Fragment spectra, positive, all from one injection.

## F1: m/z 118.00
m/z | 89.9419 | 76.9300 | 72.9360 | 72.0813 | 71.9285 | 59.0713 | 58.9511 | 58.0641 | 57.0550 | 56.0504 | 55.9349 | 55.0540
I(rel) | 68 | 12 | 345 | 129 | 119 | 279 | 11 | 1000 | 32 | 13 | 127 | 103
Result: Likely inorganic or metal-containing ion. Estimated probability 0.80. Elutes at 116 s.

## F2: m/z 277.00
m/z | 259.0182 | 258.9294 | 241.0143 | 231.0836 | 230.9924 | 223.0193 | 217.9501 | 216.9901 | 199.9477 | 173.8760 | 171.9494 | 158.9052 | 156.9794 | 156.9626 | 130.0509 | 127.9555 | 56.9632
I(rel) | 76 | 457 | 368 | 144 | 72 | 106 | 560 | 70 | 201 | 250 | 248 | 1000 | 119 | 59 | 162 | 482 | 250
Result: Likely inorganic or metal-containing ion. A better scan would help confirm this. Estimated probability 0.78. Elutes at 116 s.

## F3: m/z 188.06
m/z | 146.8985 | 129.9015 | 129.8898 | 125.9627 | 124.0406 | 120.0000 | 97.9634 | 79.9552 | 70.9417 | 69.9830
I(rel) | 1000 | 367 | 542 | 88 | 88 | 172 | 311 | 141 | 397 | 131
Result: Likely inorganic or metal-containing ion. A better scan would help confirm this. Estimated probability 0.78. Elutes at 114 s.

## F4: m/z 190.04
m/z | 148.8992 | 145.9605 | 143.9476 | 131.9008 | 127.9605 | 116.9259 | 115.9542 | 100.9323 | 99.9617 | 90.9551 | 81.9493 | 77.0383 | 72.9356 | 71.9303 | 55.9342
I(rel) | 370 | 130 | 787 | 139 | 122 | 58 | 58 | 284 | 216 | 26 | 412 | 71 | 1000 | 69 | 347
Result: Likely inorganic or metal-containing ion. Estimated probability 0.80. Elutes at 115 s.

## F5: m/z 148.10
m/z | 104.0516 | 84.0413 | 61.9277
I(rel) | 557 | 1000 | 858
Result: Likely inorganic or metal-containing ion. A better scan would help confirm this. Estimated probability 0.77. Elutes at 117 s.

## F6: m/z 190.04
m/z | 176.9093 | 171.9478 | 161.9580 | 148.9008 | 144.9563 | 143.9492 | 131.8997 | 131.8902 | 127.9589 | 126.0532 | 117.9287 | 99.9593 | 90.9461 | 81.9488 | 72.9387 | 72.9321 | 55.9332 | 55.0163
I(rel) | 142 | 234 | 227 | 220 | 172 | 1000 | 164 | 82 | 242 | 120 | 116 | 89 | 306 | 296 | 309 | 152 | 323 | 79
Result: Likely inorganic or metal-containing ion. Estimated probability 0.80. Elutes at 117 s.

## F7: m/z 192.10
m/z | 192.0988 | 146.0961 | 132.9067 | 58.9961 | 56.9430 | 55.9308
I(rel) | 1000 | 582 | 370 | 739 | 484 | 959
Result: Likely inorganic or metal-containing ion. A better scan would help confirm this. Estimated probability 0.78. Elutes at 115 s.

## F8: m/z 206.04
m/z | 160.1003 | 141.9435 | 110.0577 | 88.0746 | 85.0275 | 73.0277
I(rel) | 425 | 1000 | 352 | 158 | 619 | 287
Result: Likely inorganic or metal-containing ion. A better scan would help confirm this. Estimated probability 0.78. Elutes at 115 s.

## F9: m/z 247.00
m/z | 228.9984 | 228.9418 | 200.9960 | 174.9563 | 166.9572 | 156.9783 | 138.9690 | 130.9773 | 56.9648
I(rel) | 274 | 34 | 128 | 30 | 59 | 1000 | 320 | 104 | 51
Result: Likely inorganic or metal-containing ion. Estimated probability 0.80. Elutes at 116 s.

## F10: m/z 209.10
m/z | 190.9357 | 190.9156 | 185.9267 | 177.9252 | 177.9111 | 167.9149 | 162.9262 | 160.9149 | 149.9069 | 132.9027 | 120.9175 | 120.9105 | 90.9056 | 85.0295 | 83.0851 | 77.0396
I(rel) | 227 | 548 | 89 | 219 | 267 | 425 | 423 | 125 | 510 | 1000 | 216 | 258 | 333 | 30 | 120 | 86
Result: Likely inorganic or metal-containing ion. A better scan would help confirm this. Estimated probability 0.78. Elutes at 116 s.

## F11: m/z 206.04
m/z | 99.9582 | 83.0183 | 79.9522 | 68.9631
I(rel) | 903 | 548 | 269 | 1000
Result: Likely inorganic or metal-containing ion. A better scan would help confirm this. Estimated probability 0.78. Elutes at 117 s.

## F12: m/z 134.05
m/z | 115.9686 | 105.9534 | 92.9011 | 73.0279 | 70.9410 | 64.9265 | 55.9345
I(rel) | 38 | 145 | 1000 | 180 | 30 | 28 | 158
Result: Likely inorganic or metal-containing ion. Estimated probability 0.80. Elutes at 115 s.

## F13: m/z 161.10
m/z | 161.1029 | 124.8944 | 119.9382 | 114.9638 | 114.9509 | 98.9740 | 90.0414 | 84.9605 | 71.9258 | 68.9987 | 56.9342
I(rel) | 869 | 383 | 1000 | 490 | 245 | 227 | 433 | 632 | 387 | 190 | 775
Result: Likely inorganic or metal-containing ion. A better scan would help confirm this. Estimated probability 0.78. The spectrum may be mixed. Elutes at 115 s.

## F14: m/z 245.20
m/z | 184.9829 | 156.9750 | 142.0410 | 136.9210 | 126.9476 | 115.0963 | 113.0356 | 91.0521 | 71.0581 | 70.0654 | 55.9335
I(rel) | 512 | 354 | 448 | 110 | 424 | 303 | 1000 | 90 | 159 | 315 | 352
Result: Likely inorganic or metal-containing ion. A better scan would help confirm this. Estimated probability 0.78. Elutes at 116 s.

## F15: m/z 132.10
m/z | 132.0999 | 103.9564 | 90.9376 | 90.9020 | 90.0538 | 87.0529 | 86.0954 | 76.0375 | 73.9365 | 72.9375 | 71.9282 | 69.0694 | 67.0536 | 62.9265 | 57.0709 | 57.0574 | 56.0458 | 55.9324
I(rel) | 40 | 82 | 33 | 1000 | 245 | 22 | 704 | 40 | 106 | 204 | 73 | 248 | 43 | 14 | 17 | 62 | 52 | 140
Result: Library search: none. No formula scored well. The spectrum may be mixed. Elutes at 115 s.

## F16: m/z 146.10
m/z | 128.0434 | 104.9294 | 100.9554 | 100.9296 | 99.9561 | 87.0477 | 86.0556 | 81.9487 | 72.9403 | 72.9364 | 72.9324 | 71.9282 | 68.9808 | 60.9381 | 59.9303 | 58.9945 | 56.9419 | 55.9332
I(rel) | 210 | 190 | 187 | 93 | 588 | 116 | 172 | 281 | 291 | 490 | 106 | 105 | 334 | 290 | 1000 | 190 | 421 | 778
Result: Likely inorganic or metal-containing ion. A better scan would help confirm this. Estimated probability 0.78. Elutes at 115 s.

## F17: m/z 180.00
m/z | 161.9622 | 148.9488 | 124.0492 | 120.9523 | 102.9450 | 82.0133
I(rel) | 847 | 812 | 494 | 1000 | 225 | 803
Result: Likely inorganic or metal-containing ion. A better scan would help confirm this. Estimated probability 0.78. Elutes at 116 s.

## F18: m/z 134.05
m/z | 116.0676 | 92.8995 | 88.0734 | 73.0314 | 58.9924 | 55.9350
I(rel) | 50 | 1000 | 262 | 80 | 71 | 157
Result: Likely inorganic or metal-containing ion. A better scan would help confirm this. Estimated probability 0.78. Elutes at 117 s.

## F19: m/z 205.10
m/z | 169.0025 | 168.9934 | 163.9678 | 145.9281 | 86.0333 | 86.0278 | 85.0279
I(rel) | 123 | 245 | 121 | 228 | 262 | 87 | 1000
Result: Likely inorganic or metal-containing ion. A better scan would help confirm this. Estimated probability 0.78. Elutes at 116 s.

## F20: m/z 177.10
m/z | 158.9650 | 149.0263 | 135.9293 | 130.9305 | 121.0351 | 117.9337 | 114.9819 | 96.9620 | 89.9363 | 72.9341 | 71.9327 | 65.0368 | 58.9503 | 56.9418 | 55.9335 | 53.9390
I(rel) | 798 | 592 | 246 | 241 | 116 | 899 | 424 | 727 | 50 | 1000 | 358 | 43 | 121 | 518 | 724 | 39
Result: Likely inorganic or metal-containing ion. Estimated probability 0.80. Elutes at 115 s.

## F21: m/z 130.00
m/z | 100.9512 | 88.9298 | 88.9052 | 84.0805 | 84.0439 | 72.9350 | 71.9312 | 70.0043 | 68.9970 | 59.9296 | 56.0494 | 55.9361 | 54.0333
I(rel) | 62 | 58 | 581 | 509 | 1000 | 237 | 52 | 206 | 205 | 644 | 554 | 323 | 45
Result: Likely inorganic or metal-containing ion. A better scan would help confirm this. Estimated probability 0.78. Elutes at 116 s.

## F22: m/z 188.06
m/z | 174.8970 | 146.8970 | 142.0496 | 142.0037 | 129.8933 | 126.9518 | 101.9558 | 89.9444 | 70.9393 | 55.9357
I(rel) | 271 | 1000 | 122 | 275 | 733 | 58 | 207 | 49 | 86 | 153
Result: Likely inorganic or metal-containing ion. Estimated probability 0.80. Elutes at 117 s.

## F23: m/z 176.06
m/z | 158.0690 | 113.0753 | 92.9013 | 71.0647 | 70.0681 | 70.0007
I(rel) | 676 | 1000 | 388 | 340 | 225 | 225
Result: Likely inorganic or metal-containing ion. A better scan would help confirm this. Estimated probability 0.78. Elutes at 114 s.

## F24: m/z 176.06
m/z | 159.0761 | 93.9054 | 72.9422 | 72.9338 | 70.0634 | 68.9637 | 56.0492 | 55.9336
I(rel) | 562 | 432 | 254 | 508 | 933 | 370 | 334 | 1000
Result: Likely inorganic or metal-containing ion. A better scan would help confirm this. Estimated probability 0.78. The spectrum may be mixed. Elutes at 117 s.

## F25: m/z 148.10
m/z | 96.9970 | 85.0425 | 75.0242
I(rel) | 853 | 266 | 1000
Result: Likely inorganic or metal-containing ion. A better scan would help confirm this. Estimated probability 0.78. Elutes at 115 s.

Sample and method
Organism: Mus musculus
MS platform: ABI Sciex 5600 TripleTOF
Sample metadata: material: serum; genotype: wild type; treatment: untreated control; chromatography: Reversed phase; ACQUITY UPLC BEH C18 (100 x 2.1mm,1.7um)
Dataset: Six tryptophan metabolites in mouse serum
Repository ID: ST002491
